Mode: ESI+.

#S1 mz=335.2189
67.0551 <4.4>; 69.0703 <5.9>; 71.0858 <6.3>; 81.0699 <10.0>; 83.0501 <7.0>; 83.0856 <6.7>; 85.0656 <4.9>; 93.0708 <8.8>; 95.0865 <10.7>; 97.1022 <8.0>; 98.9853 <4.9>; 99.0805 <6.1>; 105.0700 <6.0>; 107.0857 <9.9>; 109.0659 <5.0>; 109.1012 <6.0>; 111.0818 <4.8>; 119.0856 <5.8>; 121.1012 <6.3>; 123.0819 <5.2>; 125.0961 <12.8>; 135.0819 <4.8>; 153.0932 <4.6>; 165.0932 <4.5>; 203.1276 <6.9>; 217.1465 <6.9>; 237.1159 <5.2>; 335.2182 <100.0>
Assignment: By mass alone: 121.1012 C9H13+, 119.0856 C9H11+, 109.1012 C8H13+, 107.0857 C8H11+, 105.0700 C8H9+, 95.0865 C7H11+, 93.0708 C7H9+, 85.0656 C5H9O+, 83.0856 C6H11+, 83.0501 C5H7O+, 81.0699 C6H9+, 71.0858 C5H11+, 69.0703 C5H9+, 67.0551 C5H7+. It comes off at 284 s.

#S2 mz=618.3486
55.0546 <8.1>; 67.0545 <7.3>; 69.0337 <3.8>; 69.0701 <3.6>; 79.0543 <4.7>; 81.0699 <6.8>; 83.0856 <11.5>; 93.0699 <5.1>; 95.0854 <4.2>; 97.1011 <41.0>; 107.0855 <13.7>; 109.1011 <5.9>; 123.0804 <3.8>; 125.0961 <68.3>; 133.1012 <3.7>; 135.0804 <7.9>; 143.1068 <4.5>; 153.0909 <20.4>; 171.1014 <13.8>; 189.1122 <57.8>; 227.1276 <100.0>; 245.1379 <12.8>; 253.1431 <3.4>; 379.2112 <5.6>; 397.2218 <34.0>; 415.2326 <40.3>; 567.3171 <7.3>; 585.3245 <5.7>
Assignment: Candidate ion formulas, none certain: C30H52NO12+, score 0.19. By mass alone: 109.1011 C8H13+, 107.0855 C8H11+, 97.1011 C7H13+, 93.0699 C7H9+, 83.0856 C6H11+, 81.0699 C6H9+, 67.0545 C5H7+, 55.0546 C4H7+. It comes off at 286 s.

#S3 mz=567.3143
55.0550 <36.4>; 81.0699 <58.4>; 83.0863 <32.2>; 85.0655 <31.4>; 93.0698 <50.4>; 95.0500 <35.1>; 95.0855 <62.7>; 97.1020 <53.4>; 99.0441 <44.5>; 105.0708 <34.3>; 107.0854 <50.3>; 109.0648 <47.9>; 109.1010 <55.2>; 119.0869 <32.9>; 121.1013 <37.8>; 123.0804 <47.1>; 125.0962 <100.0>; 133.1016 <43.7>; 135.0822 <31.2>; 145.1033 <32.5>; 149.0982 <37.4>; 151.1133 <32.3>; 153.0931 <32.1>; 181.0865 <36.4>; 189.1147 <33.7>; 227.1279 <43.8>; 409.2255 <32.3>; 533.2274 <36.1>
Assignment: Candidate ion formulas, none certain: C30H47O10+, score 0.22. By mass alone: 133.1016 C10H13+, 121.1013 C9H13+, 109.1010 C8H13+, 107.0854 C8H11+, 105.0708 C8H9+, 97.1020 C7H13+, 95.0855 C7H11+, 95.0500 C6H7O+, 93.0698 C7H9+, 85.0655 C5H9O+, 83.0863 C6H11+, 81.0699 C6H9+, 55.0550 C4H7+. It comes off at 283 s.

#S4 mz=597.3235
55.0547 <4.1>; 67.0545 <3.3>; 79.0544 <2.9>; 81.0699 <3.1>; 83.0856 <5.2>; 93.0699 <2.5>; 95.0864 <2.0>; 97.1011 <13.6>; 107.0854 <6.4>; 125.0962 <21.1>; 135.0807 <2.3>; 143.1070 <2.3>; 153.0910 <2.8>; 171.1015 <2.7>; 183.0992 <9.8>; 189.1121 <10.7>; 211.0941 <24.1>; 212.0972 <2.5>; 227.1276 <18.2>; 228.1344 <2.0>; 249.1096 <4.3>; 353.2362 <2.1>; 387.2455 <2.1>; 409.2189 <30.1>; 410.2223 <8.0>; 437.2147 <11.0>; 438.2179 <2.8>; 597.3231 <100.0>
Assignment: Tentative composition C29H50NaO11+. It comes off at 284 s.
Peak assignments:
- m/z 597.3231 C29H50NaO11+ (precursor)
- m/z 437.2147 C21H34NaO8+
- m/z 409.2189 C20H34NaO7+
- m/z 249.1096 C12H18NaO4+
- m/z 227.1276 C12H19O4+
- m/z 211.0941 C9H16NaO4+
- m/z 189.1121 C9H17O4+
- m/z 183.0992 C8H16NaO3+
- m/z 171.1015 C9H15O3+
- m/z 153.0910 C9H13O2+
- m/z 143.1070 C8H15O2+
- m/z 135.0807 C9H11O+
- m/z 107.0854 C8H11+
- m/z 97.1011 C7H13+
- m/z 95.0864 C7H11+
- m/z 93.0699 C7H9+
- m/z 83.0856 C6H11+
- m/z 81.0699 C6H9+
- m/z 79.0544 C6H7+
- m/z 67.0545 C5H7+
- m/z 55.0547 C4H7+

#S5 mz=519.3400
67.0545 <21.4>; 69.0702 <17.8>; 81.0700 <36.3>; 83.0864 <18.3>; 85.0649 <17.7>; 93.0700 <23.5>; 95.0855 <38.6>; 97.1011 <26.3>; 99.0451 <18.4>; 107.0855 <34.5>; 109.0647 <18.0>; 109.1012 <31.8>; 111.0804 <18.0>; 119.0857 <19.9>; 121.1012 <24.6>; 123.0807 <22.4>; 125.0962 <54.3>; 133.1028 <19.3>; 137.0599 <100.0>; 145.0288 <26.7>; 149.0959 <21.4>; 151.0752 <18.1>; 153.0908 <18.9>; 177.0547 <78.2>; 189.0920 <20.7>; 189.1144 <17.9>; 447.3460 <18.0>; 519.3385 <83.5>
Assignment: By mass alone: 121.1012 C9H13+, 119.0857 C9H11+, 109.1012 C8H13+, 107.0855 C8H11+, 99.0451 C5H7O2+, 97.1011 C7H13+, 95.0855 C7H11+, 93.0700 C7H9+, 83.0864 C6H11+, 81.0700 C6H9+, 69.0702 C5H9+, 67.0545 C5H7+. It comes off at 286 s.

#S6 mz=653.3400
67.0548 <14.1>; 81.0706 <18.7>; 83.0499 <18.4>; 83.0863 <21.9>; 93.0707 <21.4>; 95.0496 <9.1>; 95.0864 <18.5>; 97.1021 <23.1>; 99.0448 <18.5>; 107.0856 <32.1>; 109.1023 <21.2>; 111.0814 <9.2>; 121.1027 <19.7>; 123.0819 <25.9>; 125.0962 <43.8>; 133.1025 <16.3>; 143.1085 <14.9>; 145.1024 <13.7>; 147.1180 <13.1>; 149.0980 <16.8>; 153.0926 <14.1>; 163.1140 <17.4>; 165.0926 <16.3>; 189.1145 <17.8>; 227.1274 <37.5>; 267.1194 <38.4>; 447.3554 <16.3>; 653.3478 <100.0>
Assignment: By mass alone: 111.0814 C7H11O+, 107.0856 C8H11+, 99.0448 C5H7O2+, 97.1021 C7H13+, 95.0864 C7H11+, 95.0496 C6H7O+, 93.0707 C7H9+, 83.0863 C6H11+, 83.0499 C5H7O+, 81.0706 C6H9+, 67.0548 C5H7+. It comes off at 283 s.

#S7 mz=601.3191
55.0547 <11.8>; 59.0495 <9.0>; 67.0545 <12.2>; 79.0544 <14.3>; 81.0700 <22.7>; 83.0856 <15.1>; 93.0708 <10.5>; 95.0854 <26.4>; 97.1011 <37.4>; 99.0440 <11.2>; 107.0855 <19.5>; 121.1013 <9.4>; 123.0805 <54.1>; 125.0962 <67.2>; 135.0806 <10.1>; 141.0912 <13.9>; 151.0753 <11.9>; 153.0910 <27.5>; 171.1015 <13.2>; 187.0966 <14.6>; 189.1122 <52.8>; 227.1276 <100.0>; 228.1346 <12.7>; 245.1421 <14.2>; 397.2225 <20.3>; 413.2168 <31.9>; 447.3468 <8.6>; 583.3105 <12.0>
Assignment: Ion C30H49O12+, likely [M+H]+ of C30H48O12; structure open. This scan alone may not settle the call. Confidence 0.80. It comes off at 283 s.
Peak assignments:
- m/z 583.3105 C30H47O11+
- m/z 413.2168 C21H33O8+
- m/z 397.2225 C21H33O7+
- m/z 227.1276 C12H19O4+
- m/z 189.1122 C9H17O4+
- m/z 187.0966 C9H15O4+
- m/z 171.1015 C9H15O3+
- m/z 153.0910 C9H13O2+
- m/z 151.0753 C9H11O2+
- m/z 141.0912 C8H13O2+
- m/z 135.0806 C9H11O+
- m/z 121.1013 C9H13+
- m/z 107.0855 C8H11+
- m/z 99.0440 C5H7O2+
- m/z 97.1011 C7H13+
- m/z 95.0854 C7H11+
- m/z 93.0708 C7H9+
- m/z 83.0856 C6H11+
- m/z 81.0700 C6H9+
- m/z 79.0544 C6H7+
- m/z 67.0545 C5H7+
- m/z 59.0495 C3H7O+
- m/z 55.0547 C4H7+

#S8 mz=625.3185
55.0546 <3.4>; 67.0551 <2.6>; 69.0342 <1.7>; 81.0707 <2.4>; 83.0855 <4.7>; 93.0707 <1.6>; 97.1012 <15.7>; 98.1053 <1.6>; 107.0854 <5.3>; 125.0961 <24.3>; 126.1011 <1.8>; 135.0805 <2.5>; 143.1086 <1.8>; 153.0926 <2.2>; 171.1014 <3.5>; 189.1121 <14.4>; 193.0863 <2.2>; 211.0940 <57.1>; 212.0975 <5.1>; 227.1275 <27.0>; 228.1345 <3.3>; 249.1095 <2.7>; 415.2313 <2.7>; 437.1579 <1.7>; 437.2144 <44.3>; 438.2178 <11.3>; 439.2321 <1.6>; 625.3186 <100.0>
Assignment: Tentative composition C30H50NaO12+. It comes off at 288 s.
Peak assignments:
- m/z 625.3186 C30H50NaO12+ (precursor)
- m/z 249.1095 C12H18NaO4+
- m/z 227.1275 C12H19O4+
- m/z 211.0940 C9H16NaO4+
- m/z 189.1121 C9H17O4+
- m/z 171.1014 C9H15O3+
- m/z 135.0805 C9H11O+
- m/z 107.0854 C8H11+
- m/z 97.1012 C7H13+
- m/z 83.0855 C6H11+
- m/z 81.0707 C6H9+
- m/z 67.0551 C5H7+
- m/z 55.0546 C4H7+

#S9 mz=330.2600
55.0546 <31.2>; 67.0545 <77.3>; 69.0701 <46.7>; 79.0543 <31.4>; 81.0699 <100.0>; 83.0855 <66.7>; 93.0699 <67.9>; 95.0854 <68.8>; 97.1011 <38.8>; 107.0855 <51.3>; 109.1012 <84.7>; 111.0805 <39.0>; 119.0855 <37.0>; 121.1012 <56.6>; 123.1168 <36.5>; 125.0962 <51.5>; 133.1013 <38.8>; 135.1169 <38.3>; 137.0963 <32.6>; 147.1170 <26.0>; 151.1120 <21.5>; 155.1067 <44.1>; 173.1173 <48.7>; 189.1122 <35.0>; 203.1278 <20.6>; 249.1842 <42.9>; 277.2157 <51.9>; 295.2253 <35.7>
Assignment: By mass alone: 123.1168 C9H15+, 121.1012 C9H13+, 119.0855 C9H11+, 109.1012 C8H13+, 107.0855 C8H11+, 97.1011 C7H13+, 95.0854 C7H11+, 93.0699 C7H9+, 83.0855 C6H11+, 81.0699 C6H9+, 79.0543 C6H7+, 69.0701 C5H9+, 67.0545 C5H7+, 55.0546 C4H7+. It comes off at 283 s.

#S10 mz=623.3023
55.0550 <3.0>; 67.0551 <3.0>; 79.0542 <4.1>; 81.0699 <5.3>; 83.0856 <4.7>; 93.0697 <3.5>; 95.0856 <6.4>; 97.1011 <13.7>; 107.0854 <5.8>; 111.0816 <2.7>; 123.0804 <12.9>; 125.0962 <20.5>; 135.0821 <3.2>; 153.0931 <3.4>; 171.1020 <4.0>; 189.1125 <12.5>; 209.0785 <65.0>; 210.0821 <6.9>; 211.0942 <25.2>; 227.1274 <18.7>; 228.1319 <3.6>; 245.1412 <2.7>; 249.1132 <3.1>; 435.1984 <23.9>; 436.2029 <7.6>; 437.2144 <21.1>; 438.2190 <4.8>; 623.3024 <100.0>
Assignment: Tentative composition C30H48NaO12+. Confidence 0.58. It comes off at 283 s.
Peak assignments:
- m/z 623.3024 C30H48NaO12+ (precursor)
- m/z 249.1132 C14H17O4+
- m/z 227.1274 C12H19O4+
- m/z 211.0942 C9H16NaO4+
- m/z 209.0785 C9H14NaO4+
- m/z 189.1125 C9H17O4+
- m/z 171.1020 C9H15O3+
- m/z 107.0854 C8H11+
- m/z 97.1011 C7H13+
- m/z 95.0856 C7H11+
- m/z 93.0697 C7H9+
- m/z 83.0856 C6H11+
- m/z 81.0699 C6H9+
- m/z 79.0542 C6H7+
- m/z 67.0551 C5H7+
- m/z 55.0550 C4H7+

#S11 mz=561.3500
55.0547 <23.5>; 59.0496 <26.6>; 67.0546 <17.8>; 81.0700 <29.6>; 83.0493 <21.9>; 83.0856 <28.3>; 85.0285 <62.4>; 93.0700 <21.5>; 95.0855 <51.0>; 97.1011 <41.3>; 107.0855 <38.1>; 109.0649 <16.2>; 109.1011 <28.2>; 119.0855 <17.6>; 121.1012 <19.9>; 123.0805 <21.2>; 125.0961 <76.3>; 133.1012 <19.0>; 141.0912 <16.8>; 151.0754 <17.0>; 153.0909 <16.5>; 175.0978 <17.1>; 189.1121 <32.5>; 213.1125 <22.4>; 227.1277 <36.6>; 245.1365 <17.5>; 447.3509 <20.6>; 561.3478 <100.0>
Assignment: Candidate ion formulas, none certain: C26H49N4O9+, score 0.10. By mass alone: 141.0912 C8H13O2+, 133.1012 C10H13+, 121.1012 C9H13+, 119.0855 C9H11+, 109.1011 C8H13+, 107.0855 C8H11+, 97.1011 C7H13+, 95.0855 C7H11+, 93.0700 C7H9+, 85.0285 C4H5O2+, 83.0856 C6H11+, 81.0700 C6H9+, 67.0546 C5H7+, 59.0496 C3H7O+, 55.0547 C4H7+. It comes off at 287 s.

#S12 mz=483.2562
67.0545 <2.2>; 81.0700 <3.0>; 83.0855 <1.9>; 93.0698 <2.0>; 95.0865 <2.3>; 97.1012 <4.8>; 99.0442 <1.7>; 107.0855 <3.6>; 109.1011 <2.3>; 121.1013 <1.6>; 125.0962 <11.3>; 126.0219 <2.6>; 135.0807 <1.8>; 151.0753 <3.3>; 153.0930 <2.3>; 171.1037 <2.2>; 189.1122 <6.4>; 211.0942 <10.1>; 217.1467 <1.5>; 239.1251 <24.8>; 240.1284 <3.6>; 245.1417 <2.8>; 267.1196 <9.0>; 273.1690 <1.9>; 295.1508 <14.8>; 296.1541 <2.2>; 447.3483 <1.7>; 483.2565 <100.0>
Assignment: Tentative composition C23H40NaO9+. Confidence 0.59. It comes off at 285 s.
Peak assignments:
- m/z 483.2565 C23H40NaO9+ (precursor)
- m/z 295.1508 C14H24NaO5+
- m/z 273.1690 C14H25O5+
- m/z 267.1196 C12H20NaO5+
- m/z 239.1251 C11H20NaO4+
- m/z 211.0942 C9H16NaO4+
- m/z 189.1122 C9H17O4+
- m/z 151.0753 C9H11O2+
- m/z 135.0807 C9H11O+
- m/z 121.1013 C9H13+
- m/z 109.1011 C8H13+
- m/z 107.0855 C8H11+
- m/z 99.0442 C5H7O2+
- m/z 97.1012 C7H13+
- m/z 95.0865 C7H11+
- m/z 93.0698 C7H9+
- m/z 83.0855 C6H11+
- m/z 81.0700 C6H9+
- m/z 67.0545 C5H7+

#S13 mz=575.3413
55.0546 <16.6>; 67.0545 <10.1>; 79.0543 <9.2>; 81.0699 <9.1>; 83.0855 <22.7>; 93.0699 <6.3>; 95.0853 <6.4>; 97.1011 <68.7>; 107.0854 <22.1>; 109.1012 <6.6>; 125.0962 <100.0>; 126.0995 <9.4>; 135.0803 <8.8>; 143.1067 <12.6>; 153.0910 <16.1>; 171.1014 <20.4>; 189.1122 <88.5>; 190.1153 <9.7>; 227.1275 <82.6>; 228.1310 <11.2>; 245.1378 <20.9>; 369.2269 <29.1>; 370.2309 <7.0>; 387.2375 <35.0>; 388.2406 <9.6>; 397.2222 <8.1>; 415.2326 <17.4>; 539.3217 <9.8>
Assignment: Tentative composition C29H51O11+. It comes off at 284 s.
Peak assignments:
- m/z 539.3217 C29H47O9+
- m/z 415.2326 C21H35O8+
- m/z 397.2222 C21H33O7+
- m/z 387.2375 C20H35O7+
- m/z 369.2269 C20H33O6+
- m/z 245.1378 C12H21O5+
- m/z 227.1275 C12H19O4+
- m/z 189.1122 C9H17O4+
- m/z 171.1014 C9H15O3+
- m/z 153.0910 C9H13O2+
- m/z 143.1067 C8H15O2+
- m/z 135.0803 C9H11O+
- m/z 109.1012 C8H13+
- m/z 107.0854 C8H11+
- m/z 97.1011 C7H13+
- m/z 95.0853 C7H11+
- m/z 93.0699 C7H9+
- m/z 83.0855 C6H11+
- m/z 81.0699 C6H9+
- m/z 79.0543 C6H7+
- m/z 67.0545 C5H7+
- m/z 55.0546 C4H7+

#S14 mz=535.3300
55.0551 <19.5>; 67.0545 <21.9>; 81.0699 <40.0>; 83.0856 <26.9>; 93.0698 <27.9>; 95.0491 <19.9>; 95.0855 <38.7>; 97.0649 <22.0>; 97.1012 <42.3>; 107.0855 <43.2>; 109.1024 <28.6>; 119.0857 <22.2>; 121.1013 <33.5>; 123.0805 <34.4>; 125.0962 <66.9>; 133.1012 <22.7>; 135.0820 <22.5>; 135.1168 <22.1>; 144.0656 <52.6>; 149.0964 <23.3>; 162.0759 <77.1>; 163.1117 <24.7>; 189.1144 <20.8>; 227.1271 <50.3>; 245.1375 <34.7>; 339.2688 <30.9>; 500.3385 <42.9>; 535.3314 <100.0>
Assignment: By mass alone: 149.0964 C10H13O+, 144.0656 C6H10NO3+, 135.1168 C10H15+, 133.1012 C10H13+, 121.1013 C9H13+, 119.0857 C9H11+, 107.0855 C8H11+, 97.1012 C7H13+, 95.0855 C7H11+, 93.0698 C7H9+, 83.0856 C6H11+, 81.0699 C6H9+, 67.0545 C5H7+, 55.0551 C4H7+. It comes off at 282 s.

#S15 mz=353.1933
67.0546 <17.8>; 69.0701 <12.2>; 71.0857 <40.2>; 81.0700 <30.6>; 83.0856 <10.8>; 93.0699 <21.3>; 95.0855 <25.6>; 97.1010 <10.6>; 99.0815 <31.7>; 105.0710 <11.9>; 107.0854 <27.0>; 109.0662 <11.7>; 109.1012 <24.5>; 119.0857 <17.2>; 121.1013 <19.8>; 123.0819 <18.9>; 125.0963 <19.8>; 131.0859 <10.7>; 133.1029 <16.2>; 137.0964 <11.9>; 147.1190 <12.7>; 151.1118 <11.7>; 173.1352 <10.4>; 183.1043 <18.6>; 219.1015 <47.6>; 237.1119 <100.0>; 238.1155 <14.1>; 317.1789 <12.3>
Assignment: By mass alone: 137.0964 C9H13O+, 131.0859 C10H11+, 121.1013 C9H13+, 119.0857 C9H11+, 109.1012 C8H13+, 107.0854 C8H11+, 97.1010 C7H13+, 95.0855 C7H11+, 93.0699 C7H9+, 83.0856 C6H11+, 81.0700 C6H9+, 71.0857 C5H11+, 69.0701 C5H9+, 67.0546 C5H7+. It comes off at 286 s.

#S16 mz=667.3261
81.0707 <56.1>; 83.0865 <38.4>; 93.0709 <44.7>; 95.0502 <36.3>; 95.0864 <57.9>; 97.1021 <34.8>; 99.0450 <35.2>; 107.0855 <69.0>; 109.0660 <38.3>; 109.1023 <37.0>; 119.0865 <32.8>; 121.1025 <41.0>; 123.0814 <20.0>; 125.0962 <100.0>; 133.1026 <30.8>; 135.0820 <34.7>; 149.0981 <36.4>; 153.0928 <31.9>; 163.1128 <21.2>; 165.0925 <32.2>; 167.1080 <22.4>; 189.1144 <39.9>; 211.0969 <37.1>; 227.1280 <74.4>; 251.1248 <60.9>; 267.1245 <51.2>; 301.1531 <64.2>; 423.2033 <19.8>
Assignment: By mass alone: 119.0865 C9H11+, 107.0855 C8H11+, 99.0450 C5H7O2+, 97.1021 C7H13+, 95.0864 C7H11+, 83.0865 C6H11+, 81.0707 C6H9+. It comes off at 283 s.

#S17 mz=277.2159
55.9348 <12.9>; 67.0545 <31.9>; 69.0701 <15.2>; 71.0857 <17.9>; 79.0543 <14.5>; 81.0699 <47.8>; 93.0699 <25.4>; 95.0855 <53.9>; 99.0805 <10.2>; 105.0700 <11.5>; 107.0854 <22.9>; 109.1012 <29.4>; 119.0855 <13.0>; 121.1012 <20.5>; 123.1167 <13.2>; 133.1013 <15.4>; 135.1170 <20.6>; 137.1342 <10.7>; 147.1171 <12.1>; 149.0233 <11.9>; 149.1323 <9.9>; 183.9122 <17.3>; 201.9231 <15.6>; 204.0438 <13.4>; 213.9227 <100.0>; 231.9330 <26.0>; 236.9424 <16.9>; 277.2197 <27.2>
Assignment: Composition C18H29O2+; not identified further. Confidence 0.90. It comes off at 285 s.
Peak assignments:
- m/z 149.1323 C11H17+
- m/z 147.1171 C11H15+
- m/z 135.1170 C10H15+
- m/z 133.1013 C10H13+
- m/z 123.1167 C9H15+
- m/z 121.1012 C9H13+
- m/z 119.0855 C9H11+
- m/z 109.1012 C8H13+
- m/z 107.0854 C8H11+
- m/z 105.0700 C8H9+
- m/z 99.0805 C6H11O+
- m/z 95.0855 C7H11+
- m/z 93.0699 C7H9+
- m/z 81.0699 C6H9+
- m/z 79.0543 C6H7+
- m/z 71.0857 C5H11+
- m/z 69.0701 C5H9+
- m/z 67.0545 C5H7+

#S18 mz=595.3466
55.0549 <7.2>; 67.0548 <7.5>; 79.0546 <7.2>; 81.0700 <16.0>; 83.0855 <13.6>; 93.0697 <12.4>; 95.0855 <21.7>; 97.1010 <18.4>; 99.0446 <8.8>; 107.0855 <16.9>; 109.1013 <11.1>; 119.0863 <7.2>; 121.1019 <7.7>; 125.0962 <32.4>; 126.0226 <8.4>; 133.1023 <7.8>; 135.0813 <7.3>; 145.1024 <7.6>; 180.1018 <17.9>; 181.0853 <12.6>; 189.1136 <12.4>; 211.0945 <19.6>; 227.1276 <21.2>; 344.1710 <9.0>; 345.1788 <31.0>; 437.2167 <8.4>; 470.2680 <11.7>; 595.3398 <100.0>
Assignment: By mass alone: 135.0813 C9H11O+, 121.1019 C9H13+, 119.0863 C9H11+, 109.1013 C8H13+, 107.0855 C8H11+, 99.0446 C5H7O2+, 97.1010 C7H13+, 95.0855 C7H11+, 93.0697 C7H9+, 83.0855 C6H11+, 81.0700 C6H9+, 79.0546 C6H7+, 67.0548 C5H7+, 55.0549 C4H7+. It comes off at 287 s.

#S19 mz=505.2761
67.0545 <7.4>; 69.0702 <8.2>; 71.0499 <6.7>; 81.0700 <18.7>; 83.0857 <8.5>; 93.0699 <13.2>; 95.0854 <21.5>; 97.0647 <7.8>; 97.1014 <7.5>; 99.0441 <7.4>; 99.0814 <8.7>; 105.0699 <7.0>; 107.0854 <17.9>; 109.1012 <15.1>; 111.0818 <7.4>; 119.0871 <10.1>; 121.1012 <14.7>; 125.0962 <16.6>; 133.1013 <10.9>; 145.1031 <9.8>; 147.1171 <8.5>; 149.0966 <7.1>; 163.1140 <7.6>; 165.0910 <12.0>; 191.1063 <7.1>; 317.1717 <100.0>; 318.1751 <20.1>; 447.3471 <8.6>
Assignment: Ion C26H42NaO8+, likely [M+Na]+ of C26H42O8; structure open. This scan alone may not settle the call. Confidence 0.87. It comes off at 286 s.
Peak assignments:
- m/z 317.1717 C17H26NaO4+
- m/z 191.1063 C12H15O2+
- m/z 165.0910 C10H13O2+
- m/z 149.0966 C10H13O+
- m/z 147.1171 C11H15+
- m/z 133.1013 C10H13+
- m/z 121.1012 C9H13+
- m/z 109.1012 C8H13+
- m/z 107.0854 C8H11+
- m/z 105.0699 C8H9+
- m/z 99.0814 C6H11O+
- m/z 99.0441 C5H7O2+
- m/z 97.1014 C7H13+
- m/z 97.0647 C6H9O+
- m/z 95.0854 C7H11+
- m/z 93.0699 C7H9+
- m/z 83.0857 C6H11+
- m/z 81.0700 C6H9+
- m/z 71.0499 C4H7O+
- m/z 69.0702 C5H9+
- m/z 67.0545 C5H7+

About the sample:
Species: Homo sapiens
Instrument: Q Exactive
Preparation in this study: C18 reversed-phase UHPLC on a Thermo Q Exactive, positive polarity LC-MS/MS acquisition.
Sample: method: C18 RP-UHPLC, positive mode, Q Exactive; material: feces
Title: ONR HumanStudy
Tags: Sleep
MassIVE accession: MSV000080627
